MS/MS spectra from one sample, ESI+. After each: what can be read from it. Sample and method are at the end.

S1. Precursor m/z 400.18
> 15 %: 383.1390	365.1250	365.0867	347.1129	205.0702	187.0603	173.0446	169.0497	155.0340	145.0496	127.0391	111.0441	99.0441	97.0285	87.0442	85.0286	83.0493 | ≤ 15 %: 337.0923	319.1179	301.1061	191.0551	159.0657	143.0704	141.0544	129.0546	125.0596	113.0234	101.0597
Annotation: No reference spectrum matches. No formula scored well. Small ions: 173.0446 C7H9O5+, 169.0497 C8H9O4+, 155.0340 C7H7O4+, 145.0496 C6H9O4+, 143.0704 C7H11O3+, 141.0544 C7H9O3+, 129.0546 C6H9O3+, 127.0391 C6H7O3+, 125.0596 C7H9O2+, 113.0234 C5H5O3+, 111.0441 C6H7O2+, 101.0597 C5H9O2+, 99.0441 C5H7O2+, 97.0285 C5H5O2+, 87.0442 C4H7O2+, 85.0286 C4H5O2+, 83.0493 C5H7O+. Eluted at 2.6 min.

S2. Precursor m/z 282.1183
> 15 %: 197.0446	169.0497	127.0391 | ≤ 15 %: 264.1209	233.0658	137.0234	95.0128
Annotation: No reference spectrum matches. No formula scored well. Eluted at 2.6 min.

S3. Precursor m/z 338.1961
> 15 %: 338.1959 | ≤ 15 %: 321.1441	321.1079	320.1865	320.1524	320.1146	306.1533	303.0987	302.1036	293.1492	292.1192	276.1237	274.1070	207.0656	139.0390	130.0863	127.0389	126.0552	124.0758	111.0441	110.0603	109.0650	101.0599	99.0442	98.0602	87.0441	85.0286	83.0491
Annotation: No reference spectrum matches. No formula scored well. Small ions: 139.0390 C7H7O3+, 130.0863 C6H12NO2+, 127.0389 C6H7O3+, 126.0552 C6H8NO2+, 124.0758 C7H10NO+, 111.0441 C6H7O2+, 110.0603 C6H8NO+, 109.0650 C7H9O+, 101.0599 C5H9O2+, 99.0442 C5H7O2+, 98.0602 C5H8NO+, 87.0441 C4H7O2+, 85.0286 C4H5O2+, 83.0491 C5H7O+. Eluted at 2.7 min.

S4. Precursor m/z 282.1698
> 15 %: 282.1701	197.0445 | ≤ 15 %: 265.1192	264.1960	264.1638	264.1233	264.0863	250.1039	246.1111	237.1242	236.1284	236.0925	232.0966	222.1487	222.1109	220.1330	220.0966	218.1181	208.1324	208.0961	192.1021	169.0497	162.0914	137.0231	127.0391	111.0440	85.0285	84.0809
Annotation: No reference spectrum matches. No formula scored well. Small ions: 169.0497 C8H9O4+, 127.0391 C6H7O3+, 111.0440 C6H7O2+, 84.0809 C5H10N+. Eluted at 2.7 min.

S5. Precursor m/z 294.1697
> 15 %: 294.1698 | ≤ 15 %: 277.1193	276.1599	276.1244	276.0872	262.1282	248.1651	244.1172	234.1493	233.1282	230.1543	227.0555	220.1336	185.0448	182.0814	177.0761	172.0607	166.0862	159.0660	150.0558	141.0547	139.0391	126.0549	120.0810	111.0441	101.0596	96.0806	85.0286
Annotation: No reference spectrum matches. No formula scored well. Small ions: 172.0607 C7H10NO4+, 166.0862 C9H12NO2+, 159.0660 C8H7N4+, 141.0547 C7H9O3+, 139.0391 C7H7O3+, 126.0549 C6H8NO2+, 120.0810 C8H10N+, 111.0441 C6H7O2+, 101.0596 C5H9O2+, 96.0806 C6H10N+, 85.0286 C4H5O2+. Possible markers: 120.0810 (phenylalanine immonium). Eluted at 2.6 min.

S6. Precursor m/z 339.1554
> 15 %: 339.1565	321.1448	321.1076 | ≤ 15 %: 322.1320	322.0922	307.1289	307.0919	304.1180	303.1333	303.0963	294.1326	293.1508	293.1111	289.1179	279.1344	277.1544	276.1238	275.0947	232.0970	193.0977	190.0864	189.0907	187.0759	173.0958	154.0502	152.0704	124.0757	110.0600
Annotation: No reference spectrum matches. No formula scored well. Small ions: 173.0958 C12H13O+, 154.0502 C7H8NO3+, 152.0704 C8H10NO2+, 124.0757 C7H10NO+, 110.0600 C6H8NO+. Eluted at 2.7 min.

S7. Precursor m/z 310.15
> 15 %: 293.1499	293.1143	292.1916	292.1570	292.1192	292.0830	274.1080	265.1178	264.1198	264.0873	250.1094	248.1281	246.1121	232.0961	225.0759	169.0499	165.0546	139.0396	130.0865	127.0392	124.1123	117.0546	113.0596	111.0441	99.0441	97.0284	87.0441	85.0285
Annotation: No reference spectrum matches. No formula scored well. Small ions: 130.0865 C6H12NO2+, 117.0546 C5H9O3+, 113.0596 C6H9O2+, 99.0441 C5H7O2+, 97.0284 C5H5O2+, 87.0441 C4H7O2+, 85.0285 C4H5O2+. Eluted at 2.6 min.

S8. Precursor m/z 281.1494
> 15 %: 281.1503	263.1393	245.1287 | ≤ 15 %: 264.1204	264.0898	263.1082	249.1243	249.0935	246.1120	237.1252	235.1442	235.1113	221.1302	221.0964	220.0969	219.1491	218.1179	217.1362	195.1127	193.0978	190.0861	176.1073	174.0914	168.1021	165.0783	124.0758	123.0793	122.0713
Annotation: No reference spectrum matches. No formula scored well. Small ions: 168.1021 C9H14NO2+, 124.0758 C7H10NO+, 122.0713 C6H8N3+. Eluted at 2.6 min.

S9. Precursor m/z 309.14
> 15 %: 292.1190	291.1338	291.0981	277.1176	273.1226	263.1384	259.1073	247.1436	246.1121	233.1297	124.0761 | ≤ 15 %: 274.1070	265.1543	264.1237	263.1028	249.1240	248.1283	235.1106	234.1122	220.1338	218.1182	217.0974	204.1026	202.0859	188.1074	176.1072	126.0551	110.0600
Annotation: Reads as metal adduct ion. Eluted at 2.6 min.

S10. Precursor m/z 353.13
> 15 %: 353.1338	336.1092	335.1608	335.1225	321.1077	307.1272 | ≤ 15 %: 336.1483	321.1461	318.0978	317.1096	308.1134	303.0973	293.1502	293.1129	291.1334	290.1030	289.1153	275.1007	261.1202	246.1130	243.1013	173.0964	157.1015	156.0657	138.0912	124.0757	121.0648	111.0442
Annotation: Reads as metal adduct ion. Eluted at 2.7 min.

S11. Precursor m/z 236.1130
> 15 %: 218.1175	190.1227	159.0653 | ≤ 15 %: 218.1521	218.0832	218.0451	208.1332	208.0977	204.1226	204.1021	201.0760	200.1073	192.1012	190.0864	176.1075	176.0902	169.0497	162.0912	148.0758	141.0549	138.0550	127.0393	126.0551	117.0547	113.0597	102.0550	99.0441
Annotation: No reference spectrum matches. No formula scored well. Small ions: 159.0653 C7H11O4+, 102.0550 C4H8NO2+. Eluted at 2.7 min.

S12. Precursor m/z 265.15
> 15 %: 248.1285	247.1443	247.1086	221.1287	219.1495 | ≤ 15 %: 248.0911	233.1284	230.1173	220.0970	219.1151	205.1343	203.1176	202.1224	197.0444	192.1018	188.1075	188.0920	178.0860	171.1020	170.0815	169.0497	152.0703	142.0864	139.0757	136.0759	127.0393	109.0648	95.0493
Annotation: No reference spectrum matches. No formula scored well. Eluted at 2.6 min.

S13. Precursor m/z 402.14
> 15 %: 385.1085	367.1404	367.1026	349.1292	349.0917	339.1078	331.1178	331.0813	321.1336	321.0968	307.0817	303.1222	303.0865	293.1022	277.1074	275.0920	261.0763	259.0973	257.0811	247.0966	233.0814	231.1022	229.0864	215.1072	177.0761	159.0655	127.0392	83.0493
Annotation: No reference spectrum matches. No formula scored well. Small ions: 159.0655 C7H11O4+, 127.0392 C6H7O3+, 83.0493 C5H7O+. Eluted at 2.8 min.

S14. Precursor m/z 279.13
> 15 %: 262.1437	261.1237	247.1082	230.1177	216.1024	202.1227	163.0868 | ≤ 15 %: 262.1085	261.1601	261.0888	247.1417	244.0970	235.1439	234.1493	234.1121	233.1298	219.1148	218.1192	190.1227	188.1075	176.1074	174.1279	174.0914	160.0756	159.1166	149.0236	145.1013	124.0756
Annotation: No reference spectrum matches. No formula scored well. Small ions: 124.0756 C7H10NO+. Eluted at 2.7 min.

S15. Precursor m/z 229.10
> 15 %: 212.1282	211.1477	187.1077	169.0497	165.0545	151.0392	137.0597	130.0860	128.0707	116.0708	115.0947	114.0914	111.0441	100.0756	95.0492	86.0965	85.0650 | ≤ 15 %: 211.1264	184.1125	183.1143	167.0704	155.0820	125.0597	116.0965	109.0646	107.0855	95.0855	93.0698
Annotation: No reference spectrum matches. No formula scored well. Small ions: 137.0597 C8H9O2+, 130.0860 C6H12NO2+, 128.0707 C6H10NO2+, 125.0597 C7H9O2+, 116.0708 C5H10NO2+, 114.0914 C6H12NO+, 111.0441 C6H7O2+, 109.0646 C7H9O+, 107.0855 C8H11+, 100.0756 C5H10NO+, 95.0855 C7H11+, 95.0492 C6H7O+, 93.0698 C7H9+, 86.0965 C5H12N+, 85.0650 C5H9O+. Possible markers: 86.0965 (leucine or isoleucine immonium). Eluted at 2.6 min.

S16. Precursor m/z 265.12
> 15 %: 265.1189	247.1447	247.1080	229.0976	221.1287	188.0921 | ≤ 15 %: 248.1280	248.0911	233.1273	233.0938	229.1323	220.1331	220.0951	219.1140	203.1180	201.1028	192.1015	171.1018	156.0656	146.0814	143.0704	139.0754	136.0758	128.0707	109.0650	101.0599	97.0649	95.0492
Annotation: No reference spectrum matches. No formula scored well. Small ions: 171.1018 C9H15O3+, 156.0656 C7H10NO3+, 146.0814 C6H12NO3+, 143.0704 C7H11O3+, 139.0754 C8H11O2+, 128.0707 C6H10NO2+, 101.0599 C5H9O2+, 95.0492 C6H7O+. Eluted at 2.8 min.

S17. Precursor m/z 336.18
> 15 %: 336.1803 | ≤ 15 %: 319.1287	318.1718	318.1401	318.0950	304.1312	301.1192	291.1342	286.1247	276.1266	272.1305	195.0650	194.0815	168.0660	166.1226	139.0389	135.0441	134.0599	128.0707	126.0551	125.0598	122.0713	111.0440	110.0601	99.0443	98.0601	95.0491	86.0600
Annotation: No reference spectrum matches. No formula scored well. Small ions: 168.0660 C8H10NO3+, 166.1226 C10H16NO+, 139.0389 C7H7O3+, 128.0707 C6H10NO2+, 126.0551 C6H8NO2+, 125.0598 C7H9O2+, 122.0713 C6H8N3+, 111.0440 C6H7O2+, 110.0601 C6H8NO+, 99.0443 C5H7O2+, 98.0601 C5H8NO+, 95.0491 C6H7O+, 86.0600 C4H8NO+. Eluted at 2.7 min.

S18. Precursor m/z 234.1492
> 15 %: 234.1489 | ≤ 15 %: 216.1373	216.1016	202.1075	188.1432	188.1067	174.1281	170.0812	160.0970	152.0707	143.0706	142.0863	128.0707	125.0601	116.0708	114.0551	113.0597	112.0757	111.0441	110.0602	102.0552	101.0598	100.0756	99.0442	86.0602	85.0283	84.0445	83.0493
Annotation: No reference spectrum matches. No formula scored well. Small ions: 174.1281 C12H16N+, 152.0707 C8H10NO2+, 142.0863 C7H12NO2+, 128.0707 C6H10NO2+, 125.0601 C7H9O2+, 116.0708 C5H10NO2+, 114.0551 C5H8NO2+, 113.0597 C6H9O2+, 112.0757 C6H10NO+, 111.0441 C6H7O2+, 110.0602 C6H8NO+, 102.0552 C4H8NO2+, 101.0598 C5H9O2+, 100.0756 C5H10NO+, 99.0442 C5H7O2+, 86.0602 C4H8NO+, 85.0283 C4H5O2+, 84.0445 C4H6NO+, 83.0493 C5H7O+. Eluted at 2.7 min.

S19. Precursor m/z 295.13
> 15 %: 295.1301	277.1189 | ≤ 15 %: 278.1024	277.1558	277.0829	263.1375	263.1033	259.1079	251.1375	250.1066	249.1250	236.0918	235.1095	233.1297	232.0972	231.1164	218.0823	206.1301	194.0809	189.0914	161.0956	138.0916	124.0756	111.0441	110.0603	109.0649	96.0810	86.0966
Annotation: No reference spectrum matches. No formula scored well. Small ions: 161.0956 C11H13O+, 138.0916 C8H12NO+, 124.0756 C7H10NO+, 111.0441 C6H7O2+, 110.0603 C6H8NO+, 109.0649 C7H9O+, 96.0810 C6H10N+, 86.0966 C5H12N+. Eluted at 2.7 min.

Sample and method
Source given for the study: environmental samples
Instrument: Q Exactive
Setting: coral reef, Moorea
Extract: solid-phase extraction (PPL)
Material: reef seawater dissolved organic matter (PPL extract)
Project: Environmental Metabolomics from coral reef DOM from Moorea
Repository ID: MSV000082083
